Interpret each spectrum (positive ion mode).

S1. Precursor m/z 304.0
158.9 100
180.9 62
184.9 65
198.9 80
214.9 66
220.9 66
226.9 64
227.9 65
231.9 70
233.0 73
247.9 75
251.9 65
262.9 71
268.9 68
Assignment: Reads as inorganic or metal-containing ion. (p = 0.65). RT 804 s.

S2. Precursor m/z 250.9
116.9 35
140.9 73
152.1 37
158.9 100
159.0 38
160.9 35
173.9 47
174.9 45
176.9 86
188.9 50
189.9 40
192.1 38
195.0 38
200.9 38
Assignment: Reads as inorganic or metal-containing ion. (p = 0.65). RT 797 s.

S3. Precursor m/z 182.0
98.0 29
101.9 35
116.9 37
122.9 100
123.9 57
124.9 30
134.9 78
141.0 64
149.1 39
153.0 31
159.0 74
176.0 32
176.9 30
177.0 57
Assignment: Reads as inorganic or metal-containing ion. (p = 0.65). RT 808 s.

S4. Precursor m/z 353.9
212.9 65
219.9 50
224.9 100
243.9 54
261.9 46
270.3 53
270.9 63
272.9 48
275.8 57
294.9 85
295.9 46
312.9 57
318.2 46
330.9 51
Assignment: Reads as inorganic or metal-containing ion. (p = 0.65). RT 818 s.

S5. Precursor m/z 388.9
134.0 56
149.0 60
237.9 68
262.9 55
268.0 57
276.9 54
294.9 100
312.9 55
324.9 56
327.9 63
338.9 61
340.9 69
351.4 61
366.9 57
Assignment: Reads as inorganic or metal-containing ion. (p = 0.65). RT 812 s.

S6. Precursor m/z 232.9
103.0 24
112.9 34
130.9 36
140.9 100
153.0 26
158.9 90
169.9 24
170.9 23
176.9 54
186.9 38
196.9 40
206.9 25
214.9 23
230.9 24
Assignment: Reads as inorganic or metal-containing ion. (p = 0.65). RT 798 s.

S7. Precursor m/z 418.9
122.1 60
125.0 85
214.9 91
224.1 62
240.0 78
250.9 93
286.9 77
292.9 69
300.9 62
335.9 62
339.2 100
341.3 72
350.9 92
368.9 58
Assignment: Reads as inorganic or metal-containing ion. (p = 0.65). RT 795 s.

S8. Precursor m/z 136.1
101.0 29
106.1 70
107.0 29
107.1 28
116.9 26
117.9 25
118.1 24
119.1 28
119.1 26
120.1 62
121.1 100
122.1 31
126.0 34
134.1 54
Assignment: Composition C9H14N+; not identified further. RT 807 s.

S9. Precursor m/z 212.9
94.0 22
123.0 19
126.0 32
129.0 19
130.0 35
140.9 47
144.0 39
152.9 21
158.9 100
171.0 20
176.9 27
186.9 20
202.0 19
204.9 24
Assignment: Reads as inorganic or metal-containing ion. (p = 0.65). RT 801 s.

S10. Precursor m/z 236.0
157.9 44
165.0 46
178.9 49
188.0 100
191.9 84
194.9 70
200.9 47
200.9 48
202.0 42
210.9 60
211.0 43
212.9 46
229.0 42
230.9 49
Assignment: Reads as inorganic or metal-containing ion. (p = 0.65). RT 807 s.

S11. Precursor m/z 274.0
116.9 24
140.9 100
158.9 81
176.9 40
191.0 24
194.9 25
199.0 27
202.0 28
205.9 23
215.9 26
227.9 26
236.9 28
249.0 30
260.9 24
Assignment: Reads as inorganic or metal-containing ion. (p = 0.65). RT 798 s.

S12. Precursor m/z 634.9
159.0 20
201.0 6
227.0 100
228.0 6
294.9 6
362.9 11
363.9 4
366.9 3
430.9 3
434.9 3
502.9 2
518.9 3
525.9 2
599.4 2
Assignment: Reads as inorganic or metal-containing ion. (p = 0.65). RT 792 s.

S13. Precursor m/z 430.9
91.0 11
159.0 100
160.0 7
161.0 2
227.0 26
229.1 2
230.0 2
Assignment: Reads as inorganic or metal-containing ion. (p = 0.80). RT 789 s.

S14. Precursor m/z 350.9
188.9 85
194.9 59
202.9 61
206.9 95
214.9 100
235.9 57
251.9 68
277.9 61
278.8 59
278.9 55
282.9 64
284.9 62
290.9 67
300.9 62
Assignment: Reads as inorganic or metal-containing ion. (p = 0.65). RT 796 s.

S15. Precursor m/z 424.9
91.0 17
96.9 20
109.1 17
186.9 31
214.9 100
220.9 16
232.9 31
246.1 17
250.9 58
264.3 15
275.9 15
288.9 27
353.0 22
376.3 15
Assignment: Reads as inorganic or metal-containing ion. (p = 0.65). RT 795 s.

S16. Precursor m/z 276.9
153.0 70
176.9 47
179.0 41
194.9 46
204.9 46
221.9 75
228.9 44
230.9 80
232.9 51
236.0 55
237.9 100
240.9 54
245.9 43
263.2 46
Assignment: Reads as inorganic or metal-containing ion. (p = 0.65). RT 809 s.

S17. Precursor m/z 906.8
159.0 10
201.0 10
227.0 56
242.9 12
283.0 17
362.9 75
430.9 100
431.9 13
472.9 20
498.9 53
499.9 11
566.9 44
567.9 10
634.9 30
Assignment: Reads as salt cluster ion (C13H13O26Na14+). A better scan would help confirm this. (p = 0.88). RT 788 s.

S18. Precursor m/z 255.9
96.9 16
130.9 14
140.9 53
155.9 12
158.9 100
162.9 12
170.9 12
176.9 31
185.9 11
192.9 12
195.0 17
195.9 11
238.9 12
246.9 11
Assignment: Reads as inorganic or metal-containing ion. (p = 0.65). RT 798 s.

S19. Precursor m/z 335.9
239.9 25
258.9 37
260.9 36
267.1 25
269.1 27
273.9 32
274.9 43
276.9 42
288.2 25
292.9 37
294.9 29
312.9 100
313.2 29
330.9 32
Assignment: Reads as inorganic or metal-containing ion. (p = 0.65). RT 808 s.

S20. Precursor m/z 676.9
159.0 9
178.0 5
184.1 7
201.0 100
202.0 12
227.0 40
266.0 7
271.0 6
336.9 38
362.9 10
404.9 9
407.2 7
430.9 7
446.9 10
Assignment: Reads as inorganic or metal-containing ion. (p = 0.65). RT 788 s.

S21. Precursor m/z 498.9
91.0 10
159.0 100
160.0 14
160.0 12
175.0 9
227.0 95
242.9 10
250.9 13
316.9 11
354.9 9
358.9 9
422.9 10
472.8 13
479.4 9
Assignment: Reads as inorganic or metal-containing ion. (p = 0.65). RT 793 s.

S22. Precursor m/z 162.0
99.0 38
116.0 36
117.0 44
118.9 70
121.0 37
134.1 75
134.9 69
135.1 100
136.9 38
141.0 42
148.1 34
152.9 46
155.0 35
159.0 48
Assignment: Reads as inorganic or metal-containing ion. (p = 0.65). RT 798 s.

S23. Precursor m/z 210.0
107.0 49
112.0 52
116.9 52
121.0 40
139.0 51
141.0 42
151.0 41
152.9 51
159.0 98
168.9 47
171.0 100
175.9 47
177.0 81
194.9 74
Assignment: Reads as inorganic or metal-containing ion. (p = 0.65). RT 811 s.

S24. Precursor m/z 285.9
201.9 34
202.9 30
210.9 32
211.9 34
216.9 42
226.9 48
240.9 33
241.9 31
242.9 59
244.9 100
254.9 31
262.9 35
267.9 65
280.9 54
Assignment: Reads as inorganic or metal-containing ion. (p = 0.65). RT 808 s.

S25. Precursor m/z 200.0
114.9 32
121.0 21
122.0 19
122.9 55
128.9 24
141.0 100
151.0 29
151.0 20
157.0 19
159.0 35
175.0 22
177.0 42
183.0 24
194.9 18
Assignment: Reads as inorganic or metal-containing ion. (p = 0.65). RT 802 s.

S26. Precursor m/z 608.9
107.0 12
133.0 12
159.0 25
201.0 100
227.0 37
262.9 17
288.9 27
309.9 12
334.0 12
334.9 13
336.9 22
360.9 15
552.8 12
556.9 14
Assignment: Reads as inorganic or metal-containing ion. (p = 0.65). RT 794 s.

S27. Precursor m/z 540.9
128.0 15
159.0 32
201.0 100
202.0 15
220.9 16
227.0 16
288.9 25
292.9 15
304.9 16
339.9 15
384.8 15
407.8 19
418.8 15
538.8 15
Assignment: Reads as inorganic or metal-containing ion. (p = 0.65). RT 794 s.

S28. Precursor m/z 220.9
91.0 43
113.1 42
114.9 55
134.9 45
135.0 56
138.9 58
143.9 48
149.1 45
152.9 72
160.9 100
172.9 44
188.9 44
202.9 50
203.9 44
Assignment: Reads as inorganic or metal-containing ion. (p = 0.65). RT 795 s.

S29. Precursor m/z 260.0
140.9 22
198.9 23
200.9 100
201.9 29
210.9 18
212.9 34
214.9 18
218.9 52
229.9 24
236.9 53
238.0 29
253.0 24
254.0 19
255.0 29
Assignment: Reads as inorganic or metal-containing ion. (p = 0.65). RT 809 s.

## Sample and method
Organism: Homo sapiens
Acquired on: maXis
Preparation in this study: Sputum extracted sequentially with ethyl acetate then methanol, dried and redissolved in methanol. Bruker maXis qTOF, water/acetonitrile gradient with 0.1% formic acid, 840 s run, positive ion data-dependent MS/MS.
Material: sputum
Extract: ethyl acetate then methanol
Method: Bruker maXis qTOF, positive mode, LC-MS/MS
Clinical group: cystic fibrosis
Dataset: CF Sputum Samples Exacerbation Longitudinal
Tags: cystic fibrosis, sputum
